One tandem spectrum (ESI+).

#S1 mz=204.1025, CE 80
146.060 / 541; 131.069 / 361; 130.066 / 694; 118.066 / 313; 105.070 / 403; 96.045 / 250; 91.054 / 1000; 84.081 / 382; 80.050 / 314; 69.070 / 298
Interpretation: C12H14NO2+; most likely C12H13NO2 as [M+H]+. No structure assigned.
Peak formulas, by exact mass: 69.070 C5H9+ (C7H5NO2 lost); 80.050 C5H6N+ (C7H8O2 lost); 84.081 C5H10N+ (C7H4O2 lost); 91.054 C7H7+ (C5H7NO2 lost); 96.045 C5H6NO+ (C7H8O lost); 105.070 C8H9+ (C4H5NO2 lost); 118.066 C8H8N+ (C4H6O2 lost); 130.066 C9H8N+ (C3H6O2 lost); 146.060 C9H8NO+ (C3H6O lost)

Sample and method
Source: Bacteroides uniformis
Instrument: Thermo Orbitrap Exploris 480
Preparation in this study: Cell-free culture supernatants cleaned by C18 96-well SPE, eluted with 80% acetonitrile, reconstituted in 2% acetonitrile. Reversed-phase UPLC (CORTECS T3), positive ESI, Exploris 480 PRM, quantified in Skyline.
Medium: tryptic soy broth
Strain: strain B5
Material: culture supernatant
Sample: chromatography: Reversed phase; CORTECS UPLC T3 (50 x 2.1mm, 1.6um); condition: MECFS
Project: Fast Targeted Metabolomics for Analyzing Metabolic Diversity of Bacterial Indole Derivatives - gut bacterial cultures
